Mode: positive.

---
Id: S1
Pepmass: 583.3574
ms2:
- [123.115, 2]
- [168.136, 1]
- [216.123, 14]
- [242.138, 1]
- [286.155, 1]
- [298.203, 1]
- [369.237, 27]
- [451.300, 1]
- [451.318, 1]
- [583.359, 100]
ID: Formula candidates: C30H51N2O9+ (94% of fragment height). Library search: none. Retention time: 15.5 min.

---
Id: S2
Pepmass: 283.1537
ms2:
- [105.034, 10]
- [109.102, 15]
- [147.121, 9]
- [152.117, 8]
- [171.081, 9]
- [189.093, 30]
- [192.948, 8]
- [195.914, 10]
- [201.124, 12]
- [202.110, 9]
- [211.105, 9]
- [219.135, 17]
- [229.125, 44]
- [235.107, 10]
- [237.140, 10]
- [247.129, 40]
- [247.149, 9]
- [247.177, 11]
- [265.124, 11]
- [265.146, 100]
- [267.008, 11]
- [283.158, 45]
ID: C15H23O5+; most likely C15H22O5 as [M+H]+. No structure assigned. Estimated probability 0.70. Retention time: 15.6 min.
Fragment ions: 265.146 = C15H21O4+ loss of H2O | 229.125 = C15H17O2+ loss of 3 H2O | 189.093 = C12H13O2+ loss of C3H10O3 | 171.081 = C12H11O+ | 109.102 = C8H13+ | 105.034 = C7H5O+
Possible structures for C15H22O5 [M+H]+ (probability): 0.25 artemisinin, CC1CCC2C(C)C(=O)OC3OC4(C)CCC1C32OO4 | 0.75 something else

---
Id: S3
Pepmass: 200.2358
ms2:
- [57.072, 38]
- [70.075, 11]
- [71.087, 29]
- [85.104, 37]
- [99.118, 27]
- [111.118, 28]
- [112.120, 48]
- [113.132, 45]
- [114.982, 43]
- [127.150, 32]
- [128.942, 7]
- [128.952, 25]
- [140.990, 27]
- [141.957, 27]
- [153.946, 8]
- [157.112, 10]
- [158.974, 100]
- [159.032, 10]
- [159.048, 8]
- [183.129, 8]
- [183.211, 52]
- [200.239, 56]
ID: Mass differences fit NH3 to 183.211. Fragments with one fitting formula: 113.132 C8H17+. No formula scored well. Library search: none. Retention time: 15.7 min.

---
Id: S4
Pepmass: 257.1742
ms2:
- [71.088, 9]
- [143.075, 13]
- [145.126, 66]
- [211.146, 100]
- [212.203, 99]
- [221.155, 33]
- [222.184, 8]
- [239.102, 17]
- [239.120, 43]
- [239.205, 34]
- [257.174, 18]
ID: Tentative composition C14H25O4+. This scan alone may not settle the call. Retention time: 15.7 min.

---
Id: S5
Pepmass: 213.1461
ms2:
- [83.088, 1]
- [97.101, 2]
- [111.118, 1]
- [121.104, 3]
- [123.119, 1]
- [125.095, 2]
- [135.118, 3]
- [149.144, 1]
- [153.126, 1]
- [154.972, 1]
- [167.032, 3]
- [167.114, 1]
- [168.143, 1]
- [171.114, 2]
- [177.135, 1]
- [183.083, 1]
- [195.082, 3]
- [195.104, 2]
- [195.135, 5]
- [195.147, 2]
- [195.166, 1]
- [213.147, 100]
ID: The ion is C12H21O3+. This scan alone may not settle the call. Retention time: 15.8 min.

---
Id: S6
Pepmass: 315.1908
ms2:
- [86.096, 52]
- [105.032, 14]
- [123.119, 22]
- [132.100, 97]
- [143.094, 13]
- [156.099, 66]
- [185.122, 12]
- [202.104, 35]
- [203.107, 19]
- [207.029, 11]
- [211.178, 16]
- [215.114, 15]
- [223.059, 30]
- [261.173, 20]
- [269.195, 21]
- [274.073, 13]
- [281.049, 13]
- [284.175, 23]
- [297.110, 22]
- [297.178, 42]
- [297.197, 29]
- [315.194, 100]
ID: C15H27N2O5+; most likely C15H26N2O5 as [M+H]+. No structure assigned. This scan alone may not settle the call. Estimated probability 0.73. Retention time: 15.9 min.
Fragment ions: 315.194 = precursor | 297.178 = C15H25N2O4+ loss of H2O | 261.173 = C13H25O5+ loss of C2H2N2 | 211.178 = C12H23N2O+ | 203.107 = C13H15O2+ | 132.100 = C6H14NO2+ | 123.119 = C9H15+ | 86.096 = C5H12N+

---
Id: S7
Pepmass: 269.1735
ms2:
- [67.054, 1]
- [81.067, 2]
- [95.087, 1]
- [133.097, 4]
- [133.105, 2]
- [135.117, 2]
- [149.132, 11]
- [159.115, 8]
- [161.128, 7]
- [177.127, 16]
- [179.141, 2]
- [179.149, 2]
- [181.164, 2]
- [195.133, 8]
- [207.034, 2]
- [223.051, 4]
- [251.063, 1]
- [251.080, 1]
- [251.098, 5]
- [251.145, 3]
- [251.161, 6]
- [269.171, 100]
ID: Fragments with one fitting formula: 95.087 C7H11+. No formula scored well. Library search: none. Retention time: 15.9 min.

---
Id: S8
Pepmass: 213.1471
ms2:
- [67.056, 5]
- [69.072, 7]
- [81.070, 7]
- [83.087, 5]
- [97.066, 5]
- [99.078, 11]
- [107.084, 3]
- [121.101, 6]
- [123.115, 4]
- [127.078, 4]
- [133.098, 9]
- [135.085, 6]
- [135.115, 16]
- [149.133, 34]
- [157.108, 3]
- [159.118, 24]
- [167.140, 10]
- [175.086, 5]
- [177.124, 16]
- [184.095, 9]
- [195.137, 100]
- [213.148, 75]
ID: C12H21O3+; most likely C12H20O3 as [M+H]+. No structure assigned. Estimated probability 0.80. Retention time: 15.9 min.
Fragment ions: 213.148 = precursor | 195.137 = C12H19O2+ loss of H2O | 159.118 = C12H15+ loss of 3 H2O | 149.133 = C11H17+ loss of CH2O2 + H2O | 121.101 = C9H13+ loss of C3H8O3 | 97.066 = C6H9O+ | 83.087 = C6H11+ | 81.070 = C6H9+ | 69.072 = C5H9+
Possible structures (probability): 0.17 Dodecanedioic acid, O=C(O)CCCCCCCCCCC(=O)O as [M+H-H2O]+ | 0.05 oxacyclotridecane-2,9-dione, O=C1CCCCCCC(=O)OCCCC1 as [M+H]+ | 0.78 something else

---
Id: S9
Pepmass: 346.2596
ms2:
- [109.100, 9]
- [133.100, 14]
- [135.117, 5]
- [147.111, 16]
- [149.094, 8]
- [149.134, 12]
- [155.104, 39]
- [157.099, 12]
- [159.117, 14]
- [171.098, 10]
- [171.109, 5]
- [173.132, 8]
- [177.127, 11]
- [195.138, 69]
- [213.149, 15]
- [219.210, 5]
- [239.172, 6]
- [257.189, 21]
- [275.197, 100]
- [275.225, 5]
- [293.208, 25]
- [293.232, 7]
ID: The ion is C18H36NO5+. This scan alone may not settle the call. Some main peaks are unassigned, so the spectrum may be mixed. Retention time: 16.0 min.

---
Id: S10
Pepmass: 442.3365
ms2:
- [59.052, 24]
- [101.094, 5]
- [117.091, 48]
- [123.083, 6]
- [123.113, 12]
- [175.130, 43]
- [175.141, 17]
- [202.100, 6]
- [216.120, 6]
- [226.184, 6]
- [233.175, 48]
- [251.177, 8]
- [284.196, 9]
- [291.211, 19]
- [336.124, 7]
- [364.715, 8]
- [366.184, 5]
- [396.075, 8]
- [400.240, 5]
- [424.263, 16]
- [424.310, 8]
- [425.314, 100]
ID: Tentatively PPG (7), CC(O)COC(C)COC(C)COC(C)COC(C)COC(C)COC(C)CO (C21H44O8, [M+NH4]+). This scan alone may not settle the call. Estimated probability 0.56. Retention time: 16.2 min.
Fragment ions: 425.314 = C21H45O8+ loss of NH3 | 233.175 = C12H25O4+ | 117.091 = C6H13O2+
Possible structures for C21H44O8 [M+NH4]+ (probability): 0.56 PPG (7), CC(O)COC(C)COC(C)COC(C)COC(C)COC(C)COC(C)CO | 0.44 something else

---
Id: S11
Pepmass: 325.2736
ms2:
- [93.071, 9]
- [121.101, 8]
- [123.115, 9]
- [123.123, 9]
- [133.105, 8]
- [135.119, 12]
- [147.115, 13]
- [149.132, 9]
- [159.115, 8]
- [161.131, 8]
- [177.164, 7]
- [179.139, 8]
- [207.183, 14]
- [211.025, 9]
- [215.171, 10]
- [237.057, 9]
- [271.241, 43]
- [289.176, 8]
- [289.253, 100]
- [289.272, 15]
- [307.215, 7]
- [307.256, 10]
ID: Tentative composition C20H37O3+. Estimated probability 0.86. Retention time: 16.3 min.
Fragment ions: 289.253 = C20H33O+ loss of 2 H2O | 271.241 = C20H31+ loss of 3 H2O | 177.164 = C13H21+ | 161.131 = C12H17+ | 159.115 = C12H15+ | 149.132 = C11H17+ | 135.119 = C10H15+ | 123.115 = C9H15+ | 121.101 = C9H13+ | 93.071 = C7H9+

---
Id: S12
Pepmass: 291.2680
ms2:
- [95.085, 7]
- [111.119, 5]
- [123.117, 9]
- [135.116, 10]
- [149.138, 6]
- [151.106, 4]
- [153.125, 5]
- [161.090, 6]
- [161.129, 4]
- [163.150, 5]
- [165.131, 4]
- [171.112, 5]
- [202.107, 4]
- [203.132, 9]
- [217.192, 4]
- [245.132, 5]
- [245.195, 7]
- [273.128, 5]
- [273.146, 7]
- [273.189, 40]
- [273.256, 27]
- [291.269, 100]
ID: Tentative composition C20H35O+. Retention time: 16.4 min.

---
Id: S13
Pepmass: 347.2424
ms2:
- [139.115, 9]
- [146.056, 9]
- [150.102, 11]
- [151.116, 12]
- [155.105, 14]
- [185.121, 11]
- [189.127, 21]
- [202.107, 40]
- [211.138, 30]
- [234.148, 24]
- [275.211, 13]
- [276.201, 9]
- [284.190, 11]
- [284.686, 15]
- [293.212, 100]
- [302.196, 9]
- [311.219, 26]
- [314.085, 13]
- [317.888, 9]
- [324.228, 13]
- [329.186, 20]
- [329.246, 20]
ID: Tentative composition C18H35O6+. Retention time: 16.4 min.

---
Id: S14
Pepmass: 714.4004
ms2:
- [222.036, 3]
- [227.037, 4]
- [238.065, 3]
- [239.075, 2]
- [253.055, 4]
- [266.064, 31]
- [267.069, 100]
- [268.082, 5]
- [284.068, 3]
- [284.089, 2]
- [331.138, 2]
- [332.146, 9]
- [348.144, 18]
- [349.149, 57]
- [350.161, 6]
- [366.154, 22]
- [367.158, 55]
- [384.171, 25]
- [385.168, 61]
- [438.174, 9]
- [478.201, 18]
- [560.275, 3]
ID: Formula candidates: C43H56NO8+ (100% of fragment height). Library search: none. Retention time: 16.4 min.

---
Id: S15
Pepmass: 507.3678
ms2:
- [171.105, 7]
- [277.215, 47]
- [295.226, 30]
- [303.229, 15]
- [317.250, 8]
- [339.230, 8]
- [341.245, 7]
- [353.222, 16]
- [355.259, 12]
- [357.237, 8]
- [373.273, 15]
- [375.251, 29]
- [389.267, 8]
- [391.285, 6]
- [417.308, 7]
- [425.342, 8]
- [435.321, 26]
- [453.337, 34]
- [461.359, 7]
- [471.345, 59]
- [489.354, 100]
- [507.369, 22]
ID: Tentative composition C30H51O6+. Estimated probability 0.77. Retention time: 16.4 min.
Fragment ions: 507.369 = precursor | 489.354 = C30H49O5+ loss of H2O | 471.345 = C30H47O4+ loss of 2 H2O | 461.359 = C29H49O4+ loss of CH2O2 | 453.337 = C30H45O3+ loss of 3 H2O | 435.321 = C30H43O2+ loss of H8O4 | 425.342 = C29H45O2+ loss of CH6O4 | 391.285 = C24H39O4+ | 389.267 = C24H37O4+ | 375.251 = C23H35O4+ | 373.273 = C24H37O3+ | 317.250 = C21H33O2+ | 303.229 = C20H31O2+ | 295.226 = C18H31O3+ | 277.215 = C18H29O2+

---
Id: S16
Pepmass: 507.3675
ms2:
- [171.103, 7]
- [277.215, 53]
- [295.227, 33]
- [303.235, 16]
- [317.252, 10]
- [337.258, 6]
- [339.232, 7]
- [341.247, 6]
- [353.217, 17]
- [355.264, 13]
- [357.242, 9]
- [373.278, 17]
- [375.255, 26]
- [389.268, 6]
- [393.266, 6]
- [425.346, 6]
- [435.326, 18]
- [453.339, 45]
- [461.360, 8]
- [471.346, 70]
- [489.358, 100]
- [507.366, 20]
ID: Tentative composition C30H51O6+. Estimated probability 0.77. Retention time: 16.4 min.
Fragment ions: 507.366 = precursor | 489.358 = C30H49O5+ loss of H2O | 471.346 = C30H47O4+ loss of 2 H2O | 461.360 = C29H49O4+ loss of CH2O2 | 453.339 = C30H45O3+ loss of 3 H2O | 435.326 = C30H43O2+ loss of H8O4 | 425.346 = C29H45O2+ loss of CH6O4 | 393.266 = C23H37O5+ | 389.268 = C24H37O4+ | 375.255 = C23H35O4+ | 373.278 = C24H37O3+ | 337.258 = C17H37O6+ | 303.235 = C20H31O2+ | 295.227 = C18H31O3+ | 277.215 = C18H29O2+ | 171.103 = C9H15O3+

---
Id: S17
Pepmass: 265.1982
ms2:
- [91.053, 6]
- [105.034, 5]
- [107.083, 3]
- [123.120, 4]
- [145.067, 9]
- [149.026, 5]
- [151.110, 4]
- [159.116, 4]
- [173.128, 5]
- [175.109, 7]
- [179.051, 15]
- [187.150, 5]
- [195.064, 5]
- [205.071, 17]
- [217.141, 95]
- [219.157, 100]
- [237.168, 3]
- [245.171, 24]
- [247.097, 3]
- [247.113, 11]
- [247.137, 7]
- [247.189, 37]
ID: Mass differences fit H2O to 247.189, C2H6O to 219.157. No formula scored well. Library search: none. Retention time: 16.6 min.

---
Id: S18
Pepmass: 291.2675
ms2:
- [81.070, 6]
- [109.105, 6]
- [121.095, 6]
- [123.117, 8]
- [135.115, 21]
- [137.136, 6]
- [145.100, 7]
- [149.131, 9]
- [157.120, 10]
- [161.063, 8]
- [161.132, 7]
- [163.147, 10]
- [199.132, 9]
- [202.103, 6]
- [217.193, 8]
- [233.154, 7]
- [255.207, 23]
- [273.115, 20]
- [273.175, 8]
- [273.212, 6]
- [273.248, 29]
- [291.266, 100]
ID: Tentative composition C20H35O+. Retention time: 16.6 min.

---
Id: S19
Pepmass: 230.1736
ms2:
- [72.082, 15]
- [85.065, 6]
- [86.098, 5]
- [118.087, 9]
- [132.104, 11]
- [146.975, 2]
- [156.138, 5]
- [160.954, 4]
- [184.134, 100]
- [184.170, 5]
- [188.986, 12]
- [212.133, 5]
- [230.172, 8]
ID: C12H24NO3+; most likely C12H23NO3 as [M+H]+. No structure assigned. Estimated probability 0.76. Retention time: 16.6 min.
Fragment ions: 184.170 = C11H22NO+ loss of CH2O2 | 184.134 = C10H18NO2+ loss of C2H6O | 156.138 = C9H18NO+ loss of C3H6O2 | 132.104 = C6H14NO2+ loss of C6H10O | 118.087 = C5H12NO2+ | 86.098 = C5H12N+ | 85.065 = C5H9O+ | 72.082 = C4H10N+

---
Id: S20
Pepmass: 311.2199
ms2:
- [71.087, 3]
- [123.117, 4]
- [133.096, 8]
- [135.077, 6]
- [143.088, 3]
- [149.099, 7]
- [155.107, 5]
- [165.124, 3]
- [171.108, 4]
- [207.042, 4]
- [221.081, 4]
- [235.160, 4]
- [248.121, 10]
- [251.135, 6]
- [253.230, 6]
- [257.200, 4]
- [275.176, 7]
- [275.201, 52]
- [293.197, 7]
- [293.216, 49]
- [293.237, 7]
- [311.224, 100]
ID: C18H31O4+; most likely C18H30O4 as [M+H]+. No structure assigned. Retention time: 16.6 min.

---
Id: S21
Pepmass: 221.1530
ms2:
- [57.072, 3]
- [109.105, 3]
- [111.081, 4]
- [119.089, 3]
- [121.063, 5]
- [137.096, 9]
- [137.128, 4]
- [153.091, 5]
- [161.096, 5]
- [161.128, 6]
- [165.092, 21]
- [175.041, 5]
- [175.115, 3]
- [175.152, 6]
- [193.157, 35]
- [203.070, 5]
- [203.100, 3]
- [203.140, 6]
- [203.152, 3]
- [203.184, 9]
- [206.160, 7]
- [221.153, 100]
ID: C14H21O2+; most likely C14H20O2 as [M+H]+. No structure assigned. This scan alone may not settle the call. Estimated probability 0.80. Retention time: 16.6 min.
Fragment ions: 221.153 = precursor | 193.157 = C13H21O+ loss of CO | 165.092 = C10H13O2+ loss of C4H8 | 161.096 = C11H13O+ loss of C3H8O | 153.091 = C9H13O2+ loss of C5H8 | 137.096 = C9H13O+ loss of C5H8O | 111.081 = C7H11O+ | 57.072 = C4H9+

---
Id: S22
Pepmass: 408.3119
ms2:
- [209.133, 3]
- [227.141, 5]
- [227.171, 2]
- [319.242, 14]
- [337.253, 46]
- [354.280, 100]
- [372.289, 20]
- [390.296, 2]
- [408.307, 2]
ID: Tentatively CC(CCC(N)=O)C1CCC2C3C(O)CC4CC(O)CCC4(C)C3CC(O)C12C (C24H41NO4, [M+H]+). Likely class: Steroids and steroid derivatives. Estimated probability 0.56. Retention time: 16.6 min.
Fragment ions: 408.307 = precursor | 372.289 = C24H38NO2+ loss of 2 H2O | 354.280 = C24H36NO+ loss of 3 H2O | 337.253 = C24H33O+ loss of H9NO3 | 319.242 = C24H31+ loss of H11NO4
Possible structures for C24H41NO4 [M+H]+ (probability): 0.56 CC(CCC(N)=O)C1CCC2C3C(O)CC4CC(O)CCC4(C)C3CC(O)C12C | 0.06 CC(CCC(=O)O)C1CCC2C3C(O)CC4CC(N)CCC4(C)C3CC(O)C12C | 0.38 something else

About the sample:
MS platform: TripleTOF 5600
Study design: Aspergillus sydowii was grown at optimal (1 M) and saturated (5.13 M) NaCl to study the metabolome under hypersaline stress. Culture supernatants were compared with their matching salt media controls without the fungus.
Treatment: 1 M NaCl (optimal)
Method: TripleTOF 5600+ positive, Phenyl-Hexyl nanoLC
Material: culture medium
Run type: medium control
Title: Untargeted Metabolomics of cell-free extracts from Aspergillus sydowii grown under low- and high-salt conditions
